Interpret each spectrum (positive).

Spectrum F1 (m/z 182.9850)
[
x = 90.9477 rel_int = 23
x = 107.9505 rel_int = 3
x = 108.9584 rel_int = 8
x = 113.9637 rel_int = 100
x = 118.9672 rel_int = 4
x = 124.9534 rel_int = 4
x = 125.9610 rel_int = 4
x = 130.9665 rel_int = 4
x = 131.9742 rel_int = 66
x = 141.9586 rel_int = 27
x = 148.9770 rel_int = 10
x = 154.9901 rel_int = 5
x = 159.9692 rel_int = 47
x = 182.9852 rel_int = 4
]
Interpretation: Probably not a sample metabolite as such: iron adduct ion, FeC5H7N2O2+. (p = 0.91). RT = 5.5 min

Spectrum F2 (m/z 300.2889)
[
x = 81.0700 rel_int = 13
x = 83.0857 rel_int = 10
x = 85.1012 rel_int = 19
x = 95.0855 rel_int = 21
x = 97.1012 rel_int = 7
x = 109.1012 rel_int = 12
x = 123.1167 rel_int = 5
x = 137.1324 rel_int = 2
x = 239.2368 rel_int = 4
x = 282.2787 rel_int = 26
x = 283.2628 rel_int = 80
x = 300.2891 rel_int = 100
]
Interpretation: Mass differences fit NH3 to 283.2628, H2O to 282.2787. Peaks explained: 283.2628 C18H35O2+, 282.2787 C18H36NO+, 109.1012 C8H13+, 95.0855 C7H11+, 85.1012 C6H13+, 81.0700 C6H9+. [M+H]+ of C18H37NO2; probably Palmitoylethanolamide, CCCCCCCCCCCCCCCC(=O)NCCO or a near isomer. (p = 0.76). RT = 5.9 min.
Ranked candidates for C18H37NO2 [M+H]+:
  Palmitoylethanolamide, CCCCCCCCCCCCCCCC(=O)NCCO, p=76%
  2-aminoethyl hexadecanoate, CCCCCCCCCCCCCCCC(=O)OCCN, p=4%
  something else, p=20%

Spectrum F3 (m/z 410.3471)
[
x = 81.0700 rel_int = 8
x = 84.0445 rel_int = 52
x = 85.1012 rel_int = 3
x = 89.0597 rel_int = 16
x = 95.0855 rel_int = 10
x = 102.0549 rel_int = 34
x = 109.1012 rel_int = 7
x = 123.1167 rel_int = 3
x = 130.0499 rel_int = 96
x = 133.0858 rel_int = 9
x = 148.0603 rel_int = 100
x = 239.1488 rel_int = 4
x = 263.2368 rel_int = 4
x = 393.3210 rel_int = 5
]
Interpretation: Main product ions: 109.1012 C8H13+, 95.0855 C7H11+, 81.0700 C6H9+. Ion formula probably C21H48NO6+. (p = 0.69). RT = 5.5 min

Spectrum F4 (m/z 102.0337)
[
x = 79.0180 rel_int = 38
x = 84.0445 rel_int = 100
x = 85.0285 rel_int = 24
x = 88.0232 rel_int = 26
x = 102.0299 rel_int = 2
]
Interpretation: Formula: undetermined. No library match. RT = 5.6 min

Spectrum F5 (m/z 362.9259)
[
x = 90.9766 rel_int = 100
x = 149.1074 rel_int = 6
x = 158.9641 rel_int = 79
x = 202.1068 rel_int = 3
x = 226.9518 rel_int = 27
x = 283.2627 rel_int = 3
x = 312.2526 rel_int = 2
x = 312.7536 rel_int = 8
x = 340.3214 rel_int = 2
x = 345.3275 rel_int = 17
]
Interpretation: Likely inorganic or metal-containing ion. (p = 0.80). RT = 5.5 min

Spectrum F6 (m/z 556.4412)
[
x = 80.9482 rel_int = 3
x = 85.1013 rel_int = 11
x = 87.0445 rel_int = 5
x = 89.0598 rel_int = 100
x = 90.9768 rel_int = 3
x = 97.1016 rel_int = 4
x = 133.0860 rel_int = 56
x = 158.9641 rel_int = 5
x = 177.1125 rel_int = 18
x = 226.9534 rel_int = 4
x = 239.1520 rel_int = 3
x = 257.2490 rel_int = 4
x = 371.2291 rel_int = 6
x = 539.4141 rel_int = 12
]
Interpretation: Mass differences fit NH3 to 539.4141. Fragments: 177.1125 C8H17O4+, 133.0860 C6H13O3+, 89.0598 C4H9O2+. Tentatively Octaethylene glycol monododecyl ether, CCCCCCCCCCCCOCCOCCOCCOCCOCCOCCOCCOCCO or a related isomer (C28H58O9, [M+NH4]+). Likely class: Organooxygen compounds. (p = 0.57). RT = 5.8 min.
Ranked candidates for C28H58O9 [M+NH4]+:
  Octaethylene glycol monododecyl ether, CCCCCCCCCCCCOCCOCCOCCOCCOCCOCCOCCOCCO, p=57%
  something else, p=43%

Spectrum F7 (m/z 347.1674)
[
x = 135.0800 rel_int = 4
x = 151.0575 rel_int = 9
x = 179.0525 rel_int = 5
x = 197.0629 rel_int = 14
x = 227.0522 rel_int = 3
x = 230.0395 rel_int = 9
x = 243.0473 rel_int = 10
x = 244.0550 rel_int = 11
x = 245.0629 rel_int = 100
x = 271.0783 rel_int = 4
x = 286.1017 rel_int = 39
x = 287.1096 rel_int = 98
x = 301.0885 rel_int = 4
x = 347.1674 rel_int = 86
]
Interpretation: Tentative formulas, best first: C20H27O3S+, score 0.36. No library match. RT = 5.5 min

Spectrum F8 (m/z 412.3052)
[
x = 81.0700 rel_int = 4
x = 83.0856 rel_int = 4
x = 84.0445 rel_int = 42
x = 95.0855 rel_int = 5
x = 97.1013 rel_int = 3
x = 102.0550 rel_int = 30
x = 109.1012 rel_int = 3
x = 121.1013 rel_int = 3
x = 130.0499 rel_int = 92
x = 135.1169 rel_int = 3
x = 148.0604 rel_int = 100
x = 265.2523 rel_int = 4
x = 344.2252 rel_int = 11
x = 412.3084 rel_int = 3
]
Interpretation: Assigned ions: 265.2523 C18H33O+, 148.0604 C5H10NO4+, 130.0499 C5H8NO3+, 102.0550 C4H8NO2+, 95.0855 C7H11+, 84.0445 C4H6NO+. Tentatively the lipid FA 18:1 amide of glutamic acid (C23H41NO5, [M+H]+). (p = 0.52). RT = 5.8 min

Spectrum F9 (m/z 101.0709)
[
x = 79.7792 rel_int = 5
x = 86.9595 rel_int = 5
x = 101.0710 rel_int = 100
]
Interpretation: Ion formula C4H9N2O+; adduct and structure open. This scan alone may not settle the call. RT = 5.9 min

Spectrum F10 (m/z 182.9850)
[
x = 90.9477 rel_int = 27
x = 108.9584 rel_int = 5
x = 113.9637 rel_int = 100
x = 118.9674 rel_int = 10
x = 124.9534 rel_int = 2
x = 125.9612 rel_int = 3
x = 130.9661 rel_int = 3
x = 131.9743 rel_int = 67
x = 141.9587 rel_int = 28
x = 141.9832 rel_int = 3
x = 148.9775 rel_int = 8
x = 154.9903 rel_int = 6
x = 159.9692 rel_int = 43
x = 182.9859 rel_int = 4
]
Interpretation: Likely inorganic or metal-containing ion. (p = 0.80). RT = 5.9 min

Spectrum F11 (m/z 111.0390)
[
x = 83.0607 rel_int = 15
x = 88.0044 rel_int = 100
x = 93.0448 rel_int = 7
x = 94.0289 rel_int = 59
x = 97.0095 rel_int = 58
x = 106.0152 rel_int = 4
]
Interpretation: Formula: undetermined. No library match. RT = 5.7 min

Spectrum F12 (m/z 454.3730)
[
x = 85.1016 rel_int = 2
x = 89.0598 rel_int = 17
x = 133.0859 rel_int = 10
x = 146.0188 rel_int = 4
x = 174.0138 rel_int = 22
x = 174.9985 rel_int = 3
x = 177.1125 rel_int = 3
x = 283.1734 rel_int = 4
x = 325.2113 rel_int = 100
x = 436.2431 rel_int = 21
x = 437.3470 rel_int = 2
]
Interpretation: Ion formula C23H52NO7+; adduct and structure open. This scan alone may not settle the call. RT = 5.5 min

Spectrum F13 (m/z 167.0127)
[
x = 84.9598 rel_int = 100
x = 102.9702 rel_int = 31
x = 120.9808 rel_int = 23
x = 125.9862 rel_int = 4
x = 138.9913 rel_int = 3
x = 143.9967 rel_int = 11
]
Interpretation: Likely inorganic or metal-containing ion. (p = 0.80). RT = 5.6 min

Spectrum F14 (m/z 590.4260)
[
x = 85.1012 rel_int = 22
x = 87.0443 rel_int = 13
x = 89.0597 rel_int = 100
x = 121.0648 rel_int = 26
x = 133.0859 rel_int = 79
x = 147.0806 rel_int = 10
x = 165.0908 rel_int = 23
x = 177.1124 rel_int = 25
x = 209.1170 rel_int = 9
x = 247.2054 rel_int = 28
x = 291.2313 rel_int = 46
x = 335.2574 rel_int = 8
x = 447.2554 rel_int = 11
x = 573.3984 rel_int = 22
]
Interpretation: Mass differences fit NH3 to 573.3984. Main product ions: 573.3984 C31H57O9+, 291.2313 C19H31O2+, 247.2054 C17H27O+, 165.0908 C10H13O2+, 121.0648 C8H9O+, 85.1012 C6H13+. Tentatively CCCCCCCCCc1ccc(OCCOCCOCCOCCOCCOCCOCCOCCO)cc1 or a related isomer (C31H56O9, [M+NH4]+). Likely class: Phenol ethers. (p = 0.52). RT = 5.6 min.
Ranked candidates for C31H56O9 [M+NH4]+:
  CCCCCCCCCc1ccc(OCCOCCOCCOCCOCCOCCOCCOCCO)cc1, p=30%
  CCCCCCC(C)(C)c1ccc(OCCOCCOCCOCCOCCOCCOCCOCCO)cc1, p=20%
  something else, p=50%

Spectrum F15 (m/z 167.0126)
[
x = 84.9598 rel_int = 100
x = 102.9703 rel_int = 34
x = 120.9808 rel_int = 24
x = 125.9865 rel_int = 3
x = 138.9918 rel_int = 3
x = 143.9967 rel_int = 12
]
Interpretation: Likely inorganic or metal-containing ion. (p = 0.80). RT = 5.9 min

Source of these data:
Source: Homo sapiens
Acquired on: Q Exactive
Preparation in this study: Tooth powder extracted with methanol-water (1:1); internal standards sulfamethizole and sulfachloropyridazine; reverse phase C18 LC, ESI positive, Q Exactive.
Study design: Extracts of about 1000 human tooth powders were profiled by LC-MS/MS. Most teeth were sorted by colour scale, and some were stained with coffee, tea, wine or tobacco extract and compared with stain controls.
Material: tooth powder
Clinical group: no disease reported
Method: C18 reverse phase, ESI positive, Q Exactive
Extract: methanol-water (1:1)
Study: phase2 1000 teeth
Keywords: Teeth, Stains
MassIVE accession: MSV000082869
